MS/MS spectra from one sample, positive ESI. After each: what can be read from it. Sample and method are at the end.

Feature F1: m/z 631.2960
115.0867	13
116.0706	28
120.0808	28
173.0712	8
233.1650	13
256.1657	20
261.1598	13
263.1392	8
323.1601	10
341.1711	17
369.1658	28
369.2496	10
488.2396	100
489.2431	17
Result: Ion C31H43N4O10+, likely [M+H]+ of C31H42N4O10; structure open. RT 4.1 min.
Peaks:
115.0867 C5H11N2O+
116.0706 C5H10NO2+
120.0808 C8H10N+
173.0712 C10H9N2O+
233.1650 C14H21N2O+
256.1657 C12H22N3O3+
261.1598 C15H21N2O2+
263.1392 C14H19N2O3+
323.1601 C16H23N2O5+
341.1711 C16H25N2O6+
369.1658 C17H25N2O7+
488.2396 C25H34N3O7+

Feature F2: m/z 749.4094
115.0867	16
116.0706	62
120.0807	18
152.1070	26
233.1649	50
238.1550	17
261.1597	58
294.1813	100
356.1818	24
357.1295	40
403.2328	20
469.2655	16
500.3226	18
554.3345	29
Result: Low-mass fragments fit 152.1070 C9H14NO+, 120.0807 C8H10N+, 116.0706 C5H10NO2+, 115.0867 C5H11N2O+. Formula: undetermined. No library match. RT 3.9 min.

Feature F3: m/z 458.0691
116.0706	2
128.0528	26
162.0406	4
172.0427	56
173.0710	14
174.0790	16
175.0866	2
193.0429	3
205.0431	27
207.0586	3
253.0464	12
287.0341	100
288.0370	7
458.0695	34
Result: Formula candidates: C17H20N3O8S2+ (98% of fragment height). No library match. RT 4.3 min.

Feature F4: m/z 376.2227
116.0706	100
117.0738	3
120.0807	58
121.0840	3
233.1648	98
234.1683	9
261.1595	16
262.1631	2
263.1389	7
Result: Ion C20H30N3O4+, likely [M+H]+ of C20H29N3O4; structure open. RT 3.7 min.
Peaks:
116.0706 C5H10NO2+
120.0807 C8H10N+
233.1648 C14H21N2O+
261.1595 C15H21N2O2+
263.1389 C14H19N2O3+
Chance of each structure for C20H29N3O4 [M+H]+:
9% Phe-Ile-Pro, CCC(C)C(NC(=O)C(N)Cc1ccccc1)C(=O)N1CCCC1C(=O)O
6% Phe-Leu-Pro, CC(C)CC(NC(=O)C(N)Cc1ccccc1)C(=O)N1CCCC1C(=O)O
85% something else

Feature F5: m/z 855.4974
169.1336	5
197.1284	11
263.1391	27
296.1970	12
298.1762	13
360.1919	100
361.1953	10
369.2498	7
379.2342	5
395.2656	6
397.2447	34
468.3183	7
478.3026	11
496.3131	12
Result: Tentatively CC(C)C(NC(=O)C(NC(=O)C1CCCN1C(=O)C(N)C(C)O)C(C)C)C(=O)NC(C(=O)N1CCCC1C(=O)N1CCCC1C(=O)NC(Cc1ccccc1)C(=O)O)C(C)C or a related isomer (C43H66N8O10, [M+H]+). RT 3.7 min.
Peaks:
169.1336 C9H17N2O+
197.1284 C10H17N2O2+
263.1391 C14H19N2O3+
296.1970 C15H26N3O3+
298.1762 C14H24N3O4+
360.1919 C19H26N3O4+
Chance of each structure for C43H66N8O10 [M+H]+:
63% CC(C)C(NC(=O)C(NC(=O)C1CCCN1C(=O)C(N)C(C)O)C(C)C)C(=O)NC(C(=O)N1CCCC1C(=O)N1CCCC1C(=O)NC(Cc1ccccc1)C(=O)O)C(C)C
37% something else

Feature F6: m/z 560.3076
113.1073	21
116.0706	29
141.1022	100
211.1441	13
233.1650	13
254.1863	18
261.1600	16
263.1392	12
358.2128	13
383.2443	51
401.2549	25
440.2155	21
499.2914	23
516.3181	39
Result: Ion C28H42N5O7+, likely [M+H]+ of C28H41N5O7; structure open. RT 3.8 min.
Peaks:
113.1073 C6H13N2+
116.0706 C5H10NO2+
141.1022 C7H13N2O+
211.1441 C11H19N2O2+
233.1650 C14H21N2O+
254.1863 C13H24N3O2+
261.1600 C15H21N2O2+
263.1392 C14H19N2O3+
358.2128 C20H28N3O3+
440.2155 C19H30N5O7+
499.2914 C27H39N4O5+ loss of CH3NO2
516.3181 C27H42N5O5+ loss of CO2

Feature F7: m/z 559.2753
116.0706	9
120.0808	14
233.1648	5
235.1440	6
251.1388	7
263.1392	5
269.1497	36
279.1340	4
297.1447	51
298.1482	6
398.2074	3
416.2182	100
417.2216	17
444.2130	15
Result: Ion C28H39N4O8+, likely [M+H]+ of C28H38N4O8; structure open. RT 4.0 min.
Peaks:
116.0706 C5H10NO2+
120.0808 C8H10N+
233.1648 C14H21N2O+
235.1440 C13H19N2O2+
251.1388 C13H19N2O3+
263.1392 C14H19N2O3+
269.1497 C13H21N2O4+
297.1447 C14H21N2O5+
416.2182 C22H30N3O5+
444.2130 C23H30N3O6+

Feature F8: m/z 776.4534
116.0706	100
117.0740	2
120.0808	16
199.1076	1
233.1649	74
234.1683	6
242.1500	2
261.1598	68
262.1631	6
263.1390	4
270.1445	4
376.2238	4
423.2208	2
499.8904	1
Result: Low-mass fragments fit 120.0808 C8H10N+, 116.0706 C5H10NO2+. Formula: undetermined. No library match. RT 3.7 min.

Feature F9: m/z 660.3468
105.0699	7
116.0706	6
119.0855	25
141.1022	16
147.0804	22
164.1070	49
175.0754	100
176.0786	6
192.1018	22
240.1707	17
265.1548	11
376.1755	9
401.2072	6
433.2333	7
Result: Low-mass fragments fit 164.1070 C10H14NO+, 141.1022 C7H13N2O+, 119.0855 C9H11+, 116.0706 C5H10NO2+, 105.0699 C8H9+. Formula: undetermined. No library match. RT 4.0 min.

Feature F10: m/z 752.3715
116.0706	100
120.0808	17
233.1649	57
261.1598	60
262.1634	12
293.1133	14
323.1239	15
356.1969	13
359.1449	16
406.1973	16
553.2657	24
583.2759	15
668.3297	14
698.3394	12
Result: Neutral losses: 3 H2O to 698.3394. Low-mass fragments fit 120.0808 C8H10N+, 116.0706 C5H10NO2+. Formula: undetermined. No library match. RT 3.7 min.

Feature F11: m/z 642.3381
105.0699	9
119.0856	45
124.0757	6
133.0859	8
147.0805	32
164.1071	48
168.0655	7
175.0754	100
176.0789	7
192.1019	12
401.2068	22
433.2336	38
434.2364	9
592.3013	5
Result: Low-mass fragments fit 168.0655 C8H10NO3+, 164.1071 C10H14NO+, 133.0859 C6H13O3+, 124.0757 C7H10NO+, 119.0856 C9H11+, 105.0699 C8H9+. Formula candidates: C34H48N3O9+ (96% of fragment height). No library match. RT 4.2 min.

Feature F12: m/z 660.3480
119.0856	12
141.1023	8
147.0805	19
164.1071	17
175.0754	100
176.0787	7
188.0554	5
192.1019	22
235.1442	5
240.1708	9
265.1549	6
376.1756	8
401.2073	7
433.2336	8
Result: Low-mass fragments fit 164.1071 C10H14NO+, 141.1023 C7H13N2O+, 119.0856 C9H11+. Formula: undetermined. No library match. RT 4.1 min.

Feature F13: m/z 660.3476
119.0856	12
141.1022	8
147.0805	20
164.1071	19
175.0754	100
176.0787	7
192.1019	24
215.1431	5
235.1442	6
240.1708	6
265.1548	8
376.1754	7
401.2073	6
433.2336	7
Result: Low-mass fragments fit 164.1071 C10H14NO+, 141.1022 C7H13N2O+, 119.0856 C9H11+. Formula: undetermined. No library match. RT 4.2 min.

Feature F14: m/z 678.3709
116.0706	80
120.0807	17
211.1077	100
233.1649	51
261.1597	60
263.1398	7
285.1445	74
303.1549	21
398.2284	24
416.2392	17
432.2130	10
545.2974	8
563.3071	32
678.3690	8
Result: Low-mass fragments fit 120.0807 C8H10N+, 116.0706 C5H10NO2+. Formula: undetermined. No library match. RT 3.9 min.

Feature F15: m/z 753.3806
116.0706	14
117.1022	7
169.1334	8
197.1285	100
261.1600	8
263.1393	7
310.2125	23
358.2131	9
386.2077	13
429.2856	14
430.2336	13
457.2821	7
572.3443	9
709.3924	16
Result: Neutral losses: CO2 to 709.3924. Low-mass fragments fit 117.1022 C5H13N2O+, 116.0706 C5H10NO2+. Formula: undetermined. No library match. RT 4.1 min.

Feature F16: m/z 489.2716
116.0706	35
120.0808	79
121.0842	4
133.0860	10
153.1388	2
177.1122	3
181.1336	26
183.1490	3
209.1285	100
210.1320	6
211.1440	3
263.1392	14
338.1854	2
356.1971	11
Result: Ion formula probably C25H37N4O6+. Another ion of the same compound would help confirm this. RT 4.1 min.
Peaks:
116.0706 C5H10NO2+
120.0808 C8H10N+
181.1336 C10H17N2O+
209.1285 C11H17N2O2+
263.1392 C14H19N2O3+
356.1971 C20H26N3O3+

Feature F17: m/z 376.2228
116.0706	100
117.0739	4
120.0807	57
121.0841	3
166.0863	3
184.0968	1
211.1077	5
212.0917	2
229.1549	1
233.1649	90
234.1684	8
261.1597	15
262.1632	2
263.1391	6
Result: Ion C20H30N3O4+, likely [M+H]+ of C20H29N3O4; structure open. RT 3.7 min.
Peaks:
116.0706 C5H10NO2+
120.0807 C8H10N+
211.1077 C10H15N2O3+
233.1649 C14H21N2O+
261.1597 C15H21N2O2+
263.1391 C14H19N2O3+
Chance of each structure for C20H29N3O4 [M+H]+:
9% Phe-Ile-Pro, CCC(C)C(NC(=O)C(N)Cc1ccccc1)C(=O)N1CCCC1C(=O)O
6% Phe-Leu-Pro, CC(C)CC(NC(=O)C(N)Cc1ccccc1)C(=O)N1CCCC1C(=O)O
85% something else

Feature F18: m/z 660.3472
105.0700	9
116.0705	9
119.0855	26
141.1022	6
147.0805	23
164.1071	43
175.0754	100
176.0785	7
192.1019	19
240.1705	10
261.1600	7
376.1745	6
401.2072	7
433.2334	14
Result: Low-mass fragments fit 164.1071 C10H14NO+, 141.1022 C7H13N2O+, 119.0855 C9H11+, 116.0705 C5H10NO2+, 105.0700 C8H9+. Formula: undetermined. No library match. RT 3.7 min.

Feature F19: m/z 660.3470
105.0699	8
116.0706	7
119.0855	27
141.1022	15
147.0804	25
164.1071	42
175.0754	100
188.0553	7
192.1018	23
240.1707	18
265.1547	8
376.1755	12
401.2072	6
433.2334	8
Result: Low-mass fragments fit 164.1071 C10H14NO+, 141.1022 C7H13N2O+, 119.0855 C9H11+, 116.0706 C5H10NO2+, 105.0699 C8H9+. Formula: undetermined. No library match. RT 3.9 min.

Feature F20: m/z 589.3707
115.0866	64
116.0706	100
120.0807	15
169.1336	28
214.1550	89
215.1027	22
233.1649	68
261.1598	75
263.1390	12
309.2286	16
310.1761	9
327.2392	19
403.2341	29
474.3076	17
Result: Tentatively CC(C)CC(NC(=O)C(CCCN)NC(=O)C(N)C(C)C)C(=O)NC(Cc1ccccc1)C(=O)N1CCCC1C(=O)O or a related isomer (C30H48N6O6, [M+H]+). RT 3.7 min.
Peaks:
115.0866 C5H11N2O+
116.0706 C5H10NO2+
120.0807 C8H10N+
169.1336 C9H17N2O+
214.1550 C10H20N3O2+
215.1027 C9H15N2O4+
233.1649 C14H21N2O+
261.1598 C15H21N2O2+
263.1390 C14H19N2O3+
310.1761 C15H24N3O4+
327.2392 C16H31N4O3+
403.2341 C21H31N4O4+
474.3076 C25H40N5O4+
Chance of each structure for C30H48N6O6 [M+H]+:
16% CC(C)CC(NC(=O)C(CCCN)NC(=O)C(N)C(C)C)C(=O)NC(Cc1ccccc1)C(=O)N1CCCC1C(=O)O
84% something else

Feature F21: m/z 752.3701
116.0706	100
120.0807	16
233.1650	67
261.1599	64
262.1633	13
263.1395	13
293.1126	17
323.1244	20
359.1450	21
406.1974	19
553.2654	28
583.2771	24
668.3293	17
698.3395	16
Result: Neutral losses: 3 H2O to 698.3395. Low-mass fragments fit 120.0807 C8H10N+, 116.0706 C5H10NO2+. Formula: undetermined. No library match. RT 3.8 min.

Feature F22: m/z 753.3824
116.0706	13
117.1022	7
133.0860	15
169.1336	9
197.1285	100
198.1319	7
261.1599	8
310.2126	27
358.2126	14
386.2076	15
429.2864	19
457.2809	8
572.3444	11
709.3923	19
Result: Neutral losses: CO2 to 709.3923. Low-mass fragments fit 169.1336 C9H17N2O+, 133.0860 C6H13O3+, 117.1022 C5H13N2O+, 116.0706 C5H10NO2+. Formula candidates: C38H53N6O10+ (93% of fragment height). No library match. RT 4.2 min.

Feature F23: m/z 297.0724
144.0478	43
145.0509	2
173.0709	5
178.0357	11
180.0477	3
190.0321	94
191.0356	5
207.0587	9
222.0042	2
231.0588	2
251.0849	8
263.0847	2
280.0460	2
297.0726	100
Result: [M+H]+ of C13H16N2O2S2, probably OCC1CSC(C2CSC(c3ccccc3O)=N2)N1. RT 4.0 min.
Peaks:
144.0478 C6H10NOS+
173.0709 C10H9N2O+
178.0357 C6H12NOS2+
190.0321 C10H8NOS+
207.0587 C10H11N2OS+ loss of C3H6OS
251.0849 C12H15N2O2S+ loss of CH2S
297.0726 precursor
Chance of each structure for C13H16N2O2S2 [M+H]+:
78% OCC1CSC(C2CSC(c3ccccc3O)=N2)N1
22% something else

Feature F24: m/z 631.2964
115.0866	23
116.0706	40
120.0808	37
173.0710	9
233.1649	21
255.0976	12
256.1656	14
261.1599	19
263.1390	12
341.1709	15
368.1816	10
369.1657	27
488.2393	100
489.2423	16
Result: Ion C31H43N4O10+, likely [M+H]+ of C31H42N4O10; structure open. RT 4.2 min.
Peaks:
115.0866 C5H11N2O+
116.0706 C5H10NO2+
120.0808 C8H10N+
173.0710 C10H9N2O+
233.1649 C14H21N2O+
255.0976 C11H15N2O5+
256.1656 C12H22N3O3+
261.1599 C15H21N2O2+
263.1390 C14H19N2O3+
341.1709 C16H25N2O6+
368.1816 C17H26N3O6+
369.1657 C17H25N2O7+
488.2393 C25H34N3O7+

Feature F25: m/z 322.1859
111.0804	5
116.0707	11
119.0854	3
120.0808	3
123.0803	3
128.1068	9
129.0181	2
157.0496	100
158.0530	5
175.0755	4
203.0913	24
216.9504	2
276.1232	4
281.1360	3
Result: Ion C14H28NO7+, likely [M+NH4]+ of C14H24O7; structure open. RT 4.2 min.
Peaks:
111.0804 C7H11O+
157.0496 C7H9O4+
203.0913 C9H15O5+

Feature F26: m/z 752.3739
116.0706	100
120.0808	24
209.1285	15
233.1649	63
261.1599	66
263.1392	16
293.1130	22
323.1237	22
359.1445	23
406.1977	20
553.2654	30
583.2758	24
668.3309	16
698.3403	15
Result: Low-mass fragments fit 120.0808 C8H10N+, 116.0706 C5H10NO2+. Formula: undetermined. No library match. RT 3.8 min.

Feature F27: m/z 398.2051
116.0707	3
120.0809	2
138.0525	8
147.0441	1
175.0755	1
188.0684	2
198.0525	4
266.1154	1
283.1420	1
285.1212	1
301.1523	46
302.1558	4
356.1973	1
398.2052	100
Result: Tentatively Phe-Leu-Pro, CC(C)CC(NC(=O)C(N)Cc1ccccc1)C(=O)N1CCCC1C(=O)O or a related isomer (C20H29N3O4, [M+Na]+). RT 3.8 min.
Peaks:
116.0707 C5H10NO2+
138.0525 C5H9NNaO2+
188.0684 C9H11NNaO2+
198.0525 C10H9NNaO2+
301.1523 C15H22N2NaO3+ loss of C5H7NO
398.2052 precursor
Chance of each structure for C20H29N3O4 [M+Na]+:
10% Phe-Ile-Pro, CCC(C)C(NC(=O)C(N)Cc1ccccc1)C(=O)N1CCCC1C(=O)O
10% Phe-Leu-Pro, CC(C)CC(NC(=O)C(N)Cc1ccccc1)C(=O)N1CCCC1C(=O)O
80% something else

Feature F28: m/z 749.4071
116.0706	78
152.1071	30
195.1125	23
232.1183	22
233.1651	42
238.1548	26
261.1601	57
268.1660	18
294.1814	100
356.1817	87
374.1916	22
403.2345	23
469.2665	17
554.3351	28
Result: Low-mass fragments fit 152.1071 C9H14NO+, 116.0706 C5H10NO2+. Formula: undetermined. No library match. RT 3.8 min.

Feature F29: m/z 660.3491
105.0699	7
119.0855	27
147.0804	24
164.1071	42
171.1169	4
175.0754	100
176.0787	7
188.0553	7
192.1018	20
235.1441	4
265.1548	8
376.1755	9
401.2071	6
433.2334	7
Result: Low-mass fragments fit 164.1071 C10H14NO+, 119.0855 C9H11+, 105.0699 C8H9+. Formula candidates: C34H50N3O10+ (100% of fragment height). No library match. RT 3.8 min.

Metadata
Organism: Brevibacillus sp. BC25
MS platform: Q Exactive
Preparation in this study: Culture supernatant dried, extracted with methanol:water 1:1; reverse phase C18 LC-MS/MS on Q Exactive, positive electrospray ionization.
Medium: R2A
Strain: Brevibacillus sp. BC25
Method: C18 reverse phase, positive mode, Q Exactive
Material: culture supernatant
Extract: methanol-water (1:1)
Project: Populus trees 153 microbial isolates
Repository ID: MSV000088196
